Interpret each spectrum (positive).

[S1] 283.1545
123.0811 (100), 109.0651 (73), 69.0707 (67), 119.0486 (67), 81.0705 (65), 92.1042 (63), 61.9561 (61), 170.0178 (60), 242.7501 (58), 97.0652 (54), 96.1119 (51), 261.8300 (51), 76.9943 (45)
Best ion formula, uncertain: C15H23O5+. A better scan would help confirm this. The spectrum may be mixed. Elutes at 3.5 min. CE 30.

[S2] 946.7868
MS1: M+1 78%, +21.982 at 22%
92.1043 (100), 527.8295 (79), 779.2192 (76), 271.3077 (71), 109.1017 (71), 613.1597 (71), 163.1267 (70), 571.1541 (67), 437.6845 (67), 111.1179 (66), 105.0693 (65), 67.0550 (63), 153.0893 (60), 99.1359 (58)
Best ion formula, uncertain: C61H104NO6+. Some main peaks are unassigned, so the spectrum may be mixed. Elutes at 3.5 min. CE 30.

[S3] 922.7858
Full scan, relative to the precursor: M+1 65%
95.0861 (100, C7H11+), 92.1040 (75), 577.5165 (68), 83.0863 (50, C6H11+), 67.0551 (50, C5H7+), 81.0706 (47, C6H9+), 109.1015 (42, C8H13+), 71.0864 (38, C5H11+), 97.1017 (31, C7H13+), 93.0704 (29, C7H9+), 69.0706 (26, C5H9+), 111.1170 (26, C8H15+), 145.1011 (26, C11H13+), 131.0860 (25, C10H11+), 119.0858 (24, C9H11+), 159.1166 (23), 133.1010 (23, C10H13+), 265.2513 (23), 91.0548 (21, C7H7+), 575.4980 (21), 643.0347 (21), 339.2913 (21, C21H39O3+), 787.0416 (21), 147.1159 (20), 331.1533 (20), 121.1019 (18, C9H13+), 192.9799 (16), 101.0627 (16), 87.0018 (15)
Best ion formula, uncertain: C59H104NO6+. Elutes at 3.5 min. CE 30.

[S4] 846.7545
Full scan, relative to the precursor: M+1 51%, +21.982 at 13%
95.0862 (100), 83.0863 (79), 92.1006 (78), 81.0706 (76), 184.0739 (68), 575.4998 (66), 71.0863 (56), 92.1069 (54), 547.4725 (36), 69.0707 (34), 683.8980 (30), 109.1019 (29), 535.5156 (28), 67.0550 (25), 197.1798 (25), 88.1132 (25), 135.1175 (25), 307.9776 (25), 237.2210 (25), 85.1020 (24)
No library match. No confident formula. Fragments with one fitting formula: 135.1175 C10H15+, 109.1019 C8H13+, 95.0862 C7H11+, 88.1132 C5H14N+, 85.1020 C6H13+, 83.0863 C6H11+, 81.0706 C6H9+, 71.0863 C5H11+, 69.0707 C5H9+, 67.0550 C5H7+. Elutes at 3.5 min. CE 30.

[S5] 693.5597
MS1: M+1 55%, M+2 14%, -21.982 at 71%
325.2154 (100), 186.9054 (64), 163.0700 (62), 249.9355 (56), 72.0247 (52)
The ion is C47H74NaO2+. Another ion of the same compound would help confirm this. Some main peaks are unassigned, so the spectrum may be mixed. Elutes at 3.6 min. CE 30.

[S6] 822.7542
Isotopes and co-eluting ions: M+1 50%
549.4871 (100), 95.0862 (71, C7H11+), 523.4711 (55), 57.0708 (53, C4H9+), 71.0863 (52, C5H11+), 83.0863 (49, C6H11+), 577.5161 (49), 81.0706 (47, C6H9+), 92.1014 (39), 551.5029 (36), 85.1019 (36, C6H13+), 69.0707 (32, C5H9+), 97.1015 (31, C7H13+), 109.1017 (27, C8H13+), 239.2375 (21, C16H31O+), 67.0549 (17, C5H7+), 123.1169 (17, C9H15+), 184.0741 (16, C9H12O4+•), 641.4013 (14), 643.1108 (13), 86.9763 (13), 211.2057 (12), 103.1193 (12), 88.1127 (12), 79.9362 (10)
The ion is C51H100NO6+. Likely class: Glycerolipids. Confidence 1.00. Elutes at 3.6 min. CE 30.

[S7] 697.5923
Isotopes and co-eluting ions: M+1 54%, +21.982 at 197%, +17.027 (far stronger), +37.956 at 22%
81.0706 (100, C6H9+), 95.0862 (77, C7H11+), 92.1035 (72), 149.1328 (62, C11H17+), 109.1019 (61, C8H13+), 328.0381 (56), 295.3030 (55), 59.0613 (53), 62.0727 (51)
A weak lead: CE 22:6, C49H76O2, [M+H]+. Another ion of the same compound would help confirm this. Confidence 0.70. Elutes at 3.6 min. CE 30.

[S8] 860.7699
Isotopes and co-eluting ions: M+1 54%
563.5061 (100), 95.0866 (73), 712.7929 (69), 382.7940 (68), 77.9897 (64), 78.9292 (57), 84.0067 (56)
Best ion formula, uncertain: C54H102NO6+. Elutes at 3.6 min. CE 30.

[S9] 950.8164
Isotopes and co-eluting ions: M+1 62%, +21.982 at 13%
92.1037 (100), 95.0862 (62, C7H11+), 93.0704 (40, C7H9+), 81.0705 (39, C6H9+), 121.1017 (35, C9H13+), 109.1017 (30, C8H13+), 88.1130 (30), 651.5368 (29, C43H71O4+), 135.1165 (28), 739.4769 (27), 294.0279 (25), 248.9427 (24), 67.0550 (23, C5H7+), 69.0707 (22, C5H9+), 195.9613 (21), 162.8970 (21), 352.7637 (20), 97.1017 (20, C7H13+)
Best ion formula, uncertain: C61H108NO6+. Confidence 0.71. Elutes at 3.6 min. CE 30.

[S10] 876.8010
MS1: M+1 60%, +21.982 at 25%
577.5191 (100), 603.5328 (53), 95.0861 (41, C7H11+), 81.0707 (31, C6H9+), 83.0863 (30, C6H11+), 109.1016 (24, C8H13+), 69.0708 (22, C5H9+), 71.0864 (20, C5H11+), 97.1017 (19, C7H13+), 85.1019 (18, C6H13+), 92.1032 (17), 265.2526 (17), 135.1173 (13, C10H15+), 67.0551 (13, C5H7+), 121.1017 (12, C9H13+), 123.1172 (11, C9H15+), 111.1170 (11, C8H15+), 575.5027 (10), 605.5483 (9), 149.1324 (9, C11H17+), 239.2363 (7), 247.2416 (6), 137.1332 (6, C10H17+), 93.0708 (5, C7H9+), 505.7664 (5), 107.0862 (5, C8H11+), 788.1998 (5), 216.8526 (5), 465.4464 (5, C34H57+), 213.0402 (5, C9H9O6+), 433.4371 (4), 165.1644 (4, C12H21+), 489.2751 (4), 511.9712 (4), 611.2156 (4), 82.9402 (4)
The ion is C55H106NO6+. Likely class: Glycerolipids. Confidence 1.00. Elutes at 3.6 min. CE 30.

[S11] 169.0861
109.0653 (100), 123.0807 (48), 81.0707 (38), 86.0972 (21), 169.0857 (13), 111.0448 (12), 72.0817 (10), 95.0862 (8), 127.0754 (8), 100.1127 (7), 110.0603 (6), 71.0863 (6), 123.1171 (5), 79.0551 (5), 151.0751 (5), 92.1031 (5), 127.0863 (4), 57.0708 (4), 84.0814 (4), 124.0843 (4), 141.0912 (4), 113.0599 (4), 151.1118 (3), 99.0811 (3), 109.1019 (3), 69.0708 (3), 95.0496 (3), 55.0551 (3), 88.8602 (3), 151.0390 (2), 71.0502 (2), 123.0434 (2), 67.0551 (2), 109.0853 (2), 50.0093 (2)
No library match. No confident formula. Mass differences fit CH2O2 to 123.0807, C2H4O2 to 109.0653. Fragments with one fitting formula: 111.0448 C6H7O2+, 109.0653 C7H9O+, 95.0862 C7H11+, 81.0707 C6H9+, 79.0551 C6H7+, 71.0863 C5H11+. The spectrum may be mixed. Elutes at 3.7 min. CE 30.

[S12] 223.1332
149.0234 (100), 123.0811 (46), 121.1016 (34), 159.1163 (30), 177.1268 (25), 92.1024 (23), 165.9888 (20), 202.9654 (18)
Likely formula C13H18O3 ([M+H]+, ion C13H19O3+). Some main peaks are unassigned, so the spectrum may be mixed. The spectrum may be mixed. Elutes at 3.7 min. CE 30.

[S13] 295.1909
137.0955 (100), 123.0810 (87, C8H11O+ loss of C9H16O3), 99.0443 (86, C5H7O2+ loss of C12H20O2), 92.1017 (81), 109.0650 (70, C7H9O+ loss of C10H18O3), 109.1013 (64, C8H13+ loss of C9H14O4), 95.0861 (63, C7H11+), 263.2905 (58), 125.8932 (52), 51.0389 (44)
Best ion formula, uncertain: C17H27O4+. A better scan would help confirm this. Confidence 0.86. The spectrum may be mixed. Elutes at 3.7 min. CE 30.
Candidates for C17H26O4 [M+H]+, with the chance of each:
  Phytuberin, CC(=O)OC(C)(C)C1CCC2(C)COC3(C)C=COC23C1 28%
  other 72%

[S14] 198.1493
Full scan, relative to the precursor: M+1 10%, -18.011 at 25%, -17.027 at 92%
123.0808 (100, C8H11O+ loss of C3H9NO), 198.1492 (51, C11H20NO2+ precursor), 181.1225 (28, C11H17O2+ loss of NH3), 98.0971 (12, C6H12N+ loss of C5H8O2), 101.0602 (11, C5H9O2+ loss of C6H11N), 141.0913 (10, C8H13O2+ loss of C3H7N), 121.1017 (7, C9H13+ loss of C2H7NO2), 122.0971 (6, C8H12N+ loss of C3H8O2), 139.0753 (4), 97.0652 (4)
Likely formula C11H19NO2 ([M+H]+, ion C11H20NO2+). Confidence 0.87. Elutes at 3.8 min. CE 30.

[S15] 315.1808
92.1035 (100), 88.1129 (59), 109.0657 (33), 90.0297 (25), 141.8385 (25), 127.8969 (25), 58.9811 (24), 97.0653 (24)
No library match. No confident formula. Fragments with one fitting formula: 109.0657 C7H9O+, 97.0653 C6H9O+, 88.1129 C5H14N+. The spectrum may be mixed. Elutes at 3.9 min. CE 30.

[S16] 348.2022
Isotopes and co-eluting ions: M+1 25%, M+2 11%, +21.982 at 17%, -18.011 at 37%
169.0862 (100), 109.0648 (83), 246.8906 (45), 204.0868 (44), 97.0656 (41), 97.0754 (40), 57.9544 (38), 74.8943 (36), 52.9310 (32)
Best ion formula, uncertain: C16H30NO7+. The call may need more than this one scan. Elutes at 4.0 min. CE 30.

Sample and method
Source: Homo sapiens
Mass spectrometer: Thermo Q Exactive Orbitrap
Sample: material: melanoma cells; strain: A375; method: positive ion mode, C18 reversed phase; extract: methanol; chromatography: Reversed phase; Phenomenex Kinetex C18 (30 x 2.1mm,1.7 um)
Project: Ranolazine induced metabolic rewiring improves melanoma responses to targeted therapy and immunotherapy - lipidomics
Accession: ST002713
